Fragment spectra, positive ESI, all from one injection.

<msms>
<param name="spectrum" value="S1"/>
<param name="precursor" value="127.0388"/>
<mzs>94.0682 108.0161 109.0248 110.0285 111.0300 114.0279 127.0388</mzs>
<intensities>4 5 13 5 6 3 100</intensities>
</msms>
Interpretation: Ion formula C6H7O3+; adduct and structure open. Eluted at 51 s.

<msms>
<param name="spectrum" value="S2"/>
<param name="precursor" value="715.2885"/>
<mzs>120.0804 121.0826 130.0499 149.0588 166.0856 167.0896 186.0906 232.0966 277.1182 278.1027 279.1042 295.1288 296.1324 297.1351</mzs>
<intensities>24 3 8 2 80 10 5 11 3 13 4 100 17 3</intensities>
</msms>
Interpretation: By mass alone: 130.0499 C5H8NO3+, 120.0804 C8H10N+. Commonly read as 120.0804 (phenylalanine immonium), though other structures fit. Eluted at 88 s.

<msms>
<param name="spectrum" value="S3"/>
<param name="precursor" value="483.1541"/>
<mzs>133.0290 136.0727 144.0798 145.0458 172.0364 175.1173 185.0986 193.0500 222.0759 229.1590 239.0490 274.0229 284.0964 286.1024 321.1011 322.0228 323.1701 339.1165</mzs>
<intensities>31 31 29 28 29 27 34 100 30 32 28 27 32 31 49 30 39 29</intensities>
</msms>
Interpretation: Mass differences fit C6H10O5 to 321.1011. By mass alone: 144.0798 C10H10N+. Eluted at 103 s.

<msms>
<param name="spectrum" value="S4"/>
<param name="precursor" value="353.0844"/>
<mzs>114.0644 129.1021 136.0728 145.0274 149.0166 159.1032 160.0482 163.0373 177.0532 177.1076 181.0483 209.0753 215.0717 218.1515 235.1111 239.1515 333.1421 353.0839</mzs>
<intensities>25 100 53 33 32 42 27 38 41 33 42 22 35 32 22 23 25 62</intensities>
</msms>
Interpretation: Mass differences fit C6H8O6 to 177.0532. Eluted at 156 s.

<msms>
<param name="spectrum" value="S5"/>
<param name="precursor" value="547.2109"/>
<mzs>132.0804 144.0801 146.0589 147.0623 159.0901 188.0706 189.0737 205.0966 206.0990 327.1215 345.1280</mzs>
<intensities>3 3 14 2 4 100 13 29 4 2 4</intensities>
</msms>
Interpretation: Candidate ion formulas, none certain: C27H35N2O8S+, score 0.10. Eluted at 57 s.

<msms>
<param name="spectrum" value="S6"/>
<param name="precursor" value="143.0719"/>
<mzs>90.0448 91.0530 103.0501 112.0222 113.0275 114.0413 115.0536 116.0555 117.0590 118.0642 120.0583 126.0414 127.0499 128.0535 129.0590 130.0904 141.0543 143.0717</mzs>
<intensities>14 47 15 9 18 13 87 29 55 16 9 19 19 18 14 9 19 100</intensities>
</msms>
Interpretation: By mass alone: 115.0536 C9H7+. Eluted at 59 s.

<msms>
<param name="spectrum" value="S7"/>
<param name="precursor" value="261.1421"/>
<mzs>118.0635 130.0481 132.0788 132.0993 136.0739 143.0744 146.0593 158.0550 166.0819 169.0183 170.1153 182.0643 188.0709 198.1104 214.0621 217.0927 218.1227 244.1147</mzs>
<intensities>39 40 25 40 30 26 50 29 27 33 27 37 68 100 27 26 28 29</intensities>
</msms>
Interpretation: Mass differences fit NH3 to 244.1147, C5H7NO3 to 132.0993. Eluted at 58 s.

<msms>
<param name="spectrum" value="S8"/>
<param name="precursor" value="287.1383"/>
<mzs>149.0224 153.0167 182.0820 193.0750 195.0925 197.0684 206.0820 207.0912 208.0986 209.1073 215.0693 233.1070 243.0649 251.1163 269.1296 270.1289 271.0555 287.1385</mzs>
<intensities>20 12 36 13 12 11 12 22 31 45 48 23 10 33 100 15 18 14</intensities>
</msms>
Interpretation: Fragment formulas: 251.1163 C16H15N2O+, 215.0693 C13H11O3+, 209.1073 C14H13N2+. Ion C16H19N2O3+, likely [M+H]+ of C16H18N2O3; structure open. Eluted at 178 s.
Ranked candidates for C16H18N2O3 [M+H]+: 5-(9H-pyrido[3,4-b]indol-1-yl)pentane-1,2,5-triol, OCC(O)CCC(O)c1nccc2c1[nH]c1ccccc12 (in silico) (0.07); CC(C(O)CO)C(O)c1nccc2c1[nH]c1ccccc12 (in silico) (0.05); OCC(O)C(O)CCc1nccc2c1[nH]c1ccccc12 (in silico) (0.03); not listed (0.85)

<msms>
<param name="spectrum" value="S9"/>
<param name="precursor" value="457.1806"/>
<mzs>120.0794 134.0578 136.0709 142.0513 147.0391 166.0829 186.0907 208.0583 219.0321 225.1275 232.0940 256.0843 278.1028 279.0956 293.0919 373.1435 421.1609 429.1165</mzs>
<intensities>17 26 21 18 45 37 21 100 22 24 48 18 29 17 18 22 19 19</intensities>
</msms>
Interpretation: Mass differences fit 2 H2O to 421.1609. Eluted at 116 s.

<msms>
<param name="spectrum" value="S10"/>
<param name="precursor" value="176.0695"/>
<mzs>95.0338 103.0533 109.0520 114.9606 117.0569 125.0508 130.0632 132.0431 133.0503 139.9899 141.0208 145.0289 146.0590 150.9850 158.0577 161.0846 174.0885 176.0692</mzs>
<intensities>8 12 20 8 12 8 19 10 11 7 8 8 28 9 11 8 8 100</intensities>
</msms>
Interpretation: Tentative composition C10H10NO2+. Eluted at 86 s.

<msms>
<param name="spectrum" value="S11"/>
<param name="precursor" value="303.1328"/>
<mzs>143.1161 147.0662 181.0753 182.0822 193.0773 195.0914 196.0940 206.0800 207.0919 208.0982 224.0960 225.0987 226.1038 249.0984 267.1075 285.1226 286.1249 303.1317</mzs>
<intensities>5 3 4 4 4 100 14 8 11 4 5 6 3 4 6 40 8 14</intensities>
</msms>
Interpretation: Fragments: 285.1226 C16H17N2O3+, 207.0919 C14H11N2+, 206.0800 C11H12NO3+, 195.0914 C13H11N2+. Tentatively Aspergillspin B, OCC(O)C(O)CC(O)c1nccc2c1[nH]c1ccccc12 (C16H18N2O4, [M+H]+). Likely class: Harmala alkaloids. Eluted at 151 s.
Ranked candidates for C16H18N2O4 [M+H]+: Aspergillspin B, OCC(O)C(O)CC(O)c1nccc2c1[nH]c1ccccc12 (0.60); not listed (0.40)

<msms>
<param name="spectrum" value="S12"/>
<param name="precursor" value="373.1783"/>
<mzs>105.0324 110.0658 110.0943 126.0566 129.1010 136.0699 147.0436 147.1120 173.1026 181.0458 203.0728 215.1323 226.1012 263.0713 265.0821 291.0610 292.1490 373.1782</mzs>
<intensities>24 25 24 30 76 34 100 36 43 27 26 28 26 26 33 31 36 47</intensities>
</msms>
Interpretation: By mass alone: 147.1120 C6H15N2O2+. Eluted at 145 s.

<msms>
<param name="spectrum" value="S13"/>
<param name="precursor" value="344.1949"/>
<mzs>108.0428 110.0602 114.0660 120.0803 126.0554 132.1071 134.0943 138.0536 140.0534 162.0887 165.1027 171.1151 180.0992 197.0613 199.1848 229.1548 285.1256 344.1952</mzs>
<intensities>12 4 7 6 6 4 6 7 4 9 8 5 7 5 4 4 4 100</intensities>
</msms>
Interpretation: By mass alone: 126.0554 C6H8NO2+, 120.0803 C8H10N+, 110.0602 C6H8NO+. Commonly read as 120.0803 (phenylalanine immonium), though other structures fit. Eluted at 176 s.

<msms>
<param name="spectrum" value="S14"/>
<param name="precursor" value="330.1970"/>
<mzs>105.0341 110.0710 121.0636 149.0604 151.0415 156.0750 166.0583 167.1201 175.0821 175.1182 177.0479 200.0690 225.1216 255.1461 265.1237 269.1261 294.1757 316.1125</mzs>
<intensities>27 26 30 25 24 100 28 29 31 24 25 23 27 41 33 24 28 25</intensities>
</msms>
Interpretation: Mass differences fit 2 H2O to 294.1757. Eluted at 129 s.

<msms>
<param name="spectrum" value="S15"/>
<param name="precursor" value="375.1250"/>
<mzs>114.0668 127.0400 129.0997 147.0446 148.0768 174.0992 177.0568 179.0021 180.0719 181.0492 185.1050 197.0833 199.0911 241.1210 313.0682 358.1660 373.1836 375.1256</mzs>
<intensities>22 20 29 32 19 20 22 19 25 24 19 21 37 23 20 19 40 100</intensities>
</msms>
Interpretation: Tentative composition C14H24NaO10+. This spectrum alone may not be enough to confirm it. Some main peaks are unassigned, so the spectrum may be mixed. Eluted at 159 s.

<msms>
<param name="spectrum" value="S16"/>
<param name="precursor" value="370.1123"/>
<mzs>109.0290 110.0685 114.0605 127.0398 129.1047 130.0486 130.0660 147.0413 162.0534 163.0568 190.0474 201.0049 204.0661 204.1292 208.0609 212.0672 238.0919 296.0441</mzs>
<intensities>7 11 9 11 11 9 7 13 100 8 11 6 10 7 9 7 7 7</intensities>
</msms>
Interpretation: Tentative composition C16H20NO9+. Eluted at 92 s.

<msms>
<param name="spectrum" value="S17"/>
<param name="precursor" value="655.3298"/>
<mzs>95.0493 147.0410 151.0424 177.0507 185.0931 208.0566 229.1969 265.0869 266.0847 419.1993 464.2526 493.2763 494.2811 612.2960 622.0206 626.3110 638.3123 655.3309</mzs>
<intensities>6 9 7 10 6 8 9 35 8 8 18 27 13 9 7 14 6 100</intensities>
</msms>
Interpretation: Mass differences fit C6H10O5 to 493.2763. By mass alone: 95.0493 C6H7O+. Eluted at 132 s.

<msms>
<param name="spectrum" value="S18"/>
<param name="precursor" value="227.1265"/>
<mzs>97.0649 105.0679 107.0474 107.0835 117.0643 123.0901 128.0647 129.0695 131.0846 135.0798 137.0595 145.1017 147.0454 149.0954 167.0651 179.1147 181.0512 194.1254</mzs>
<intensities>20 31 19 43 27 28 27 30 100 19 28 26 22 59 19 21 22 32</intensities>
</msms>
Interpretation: By mass alone: 97.0649 C6H9O+. Eluted at 174 s.

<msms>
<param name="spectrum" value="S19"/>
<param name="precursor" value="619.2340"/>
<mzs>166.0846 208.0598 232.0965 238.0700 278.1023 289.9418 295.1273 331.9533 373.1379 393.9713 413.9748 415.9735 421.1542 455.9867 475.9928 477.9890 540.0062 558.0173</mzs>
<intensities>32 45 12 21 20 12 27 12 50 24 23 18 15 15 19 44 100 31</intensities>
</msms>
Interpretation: Mass differences fit C12H20O10 to 295.1273. Eluted at 84 s.

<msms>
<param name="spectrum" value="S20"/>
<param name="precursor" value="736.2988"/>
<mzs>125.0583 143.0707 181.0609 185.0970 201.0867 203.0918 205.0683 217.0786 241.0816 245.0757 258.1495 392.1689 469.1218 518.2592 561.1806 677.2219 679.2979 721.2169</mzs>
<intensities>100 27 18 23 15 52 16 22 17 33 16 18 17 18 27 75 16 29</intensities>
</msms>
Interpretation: Mass differences fit C3H9N to 677.2219. By mass alone: 143.0707 C7H11O3+. Eluted at 140 s.

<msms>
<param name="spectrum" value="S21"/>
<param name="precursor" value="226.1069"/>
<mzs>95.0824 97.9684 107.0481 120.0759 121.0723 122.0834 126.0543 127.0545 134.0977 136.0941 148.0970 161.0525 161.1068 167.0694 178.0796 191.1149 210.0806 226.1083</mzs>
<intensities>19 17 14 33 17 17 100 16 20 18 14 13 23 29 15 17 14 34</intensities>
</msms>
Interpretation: Tentative composition C11H16NO4+. Some main peaks are unassigned, so the spectrum may be mixed. Eluted at 94 s.

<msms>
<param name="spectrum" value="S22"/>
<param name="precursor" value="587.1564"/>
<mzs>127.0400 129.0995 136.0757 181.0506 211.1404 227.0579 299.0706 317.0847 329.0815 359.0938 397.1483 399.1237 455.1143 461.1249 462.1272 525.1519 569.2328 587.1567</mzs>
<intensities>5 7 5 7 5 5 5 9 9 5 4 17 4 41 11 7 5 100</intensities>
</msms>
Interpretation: [M+Na]+ of C23H32O16; a weak lead is Cc1occc(=O)c1OC1OC(COC(=O)CC(C)(O)CC(=O)O)C(O)C(O)C1OC1OCC(O)(CO)C1O or something close to it. Eluted at 170 s.
Ranked candidates for C23H32O16 [M+Na]+: Cc1occc(=O)c1OC1OC(COC(=O)CC(C)(O)CC(=O)O)C(O)C(O)C1OC1OCC(O)(CO)C1O (0.67); not listed (0.33)

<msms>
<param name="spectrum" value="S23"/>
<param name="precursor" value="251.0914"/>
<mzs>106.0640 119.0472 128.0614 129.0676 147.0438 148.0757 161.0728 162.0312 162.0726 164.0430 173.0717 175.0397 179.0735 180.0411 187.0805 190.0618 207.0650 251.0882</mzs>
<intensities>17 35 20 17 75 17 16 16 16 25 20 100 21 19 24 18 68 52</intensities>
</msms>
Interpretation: By mass alone: 106.0640 C7H8N+. Eluted at 164 s.

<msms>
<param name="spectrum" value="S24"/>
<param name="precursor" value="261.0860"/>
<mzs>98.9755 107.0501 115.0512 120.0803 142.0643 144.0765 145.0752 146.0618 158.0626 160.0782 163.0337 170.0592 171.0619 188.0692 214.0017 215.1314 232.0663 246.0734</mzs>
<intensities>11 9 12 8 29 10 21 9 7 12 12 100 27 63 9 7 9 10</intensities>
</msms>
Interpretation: Tentative composition C13H13N2O4+. Eluted at 118 s.
Ranked candidates for C13H12N2O4 [M+H]+: O=C(O)C1Cc2c([nH]c3ccccc23)C(C(=O)O)N1 (0.43); not listed (0.57)

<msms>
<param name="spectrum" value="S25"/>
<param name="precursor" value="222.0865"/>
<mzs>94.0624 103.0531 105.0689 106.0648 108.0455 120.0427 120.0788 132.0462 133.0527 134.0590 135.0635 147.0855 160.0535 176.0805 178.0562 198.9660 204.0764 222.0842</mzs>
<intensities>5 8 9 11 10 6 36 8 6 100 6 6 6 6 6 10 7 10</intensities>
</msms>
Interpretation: Main product ions: 134.0590 C8H8NO+, 106.0648 C7H8N+, 105.0689 C8H9+, 103.0531 C8H7+. Ion C10H12N3O3+, likely [M+H]+ of C10H11N3O3; structure open. Eluted at 50 s.

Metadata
Study organism: Mus musculus
Mass spectrometer: maXis
Preparation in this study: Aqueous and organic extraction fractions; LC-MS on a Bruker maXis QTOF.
Extract: aqueous
Material: chow diet
Study: Mouse dataset
Tags: Mouse
MassIVE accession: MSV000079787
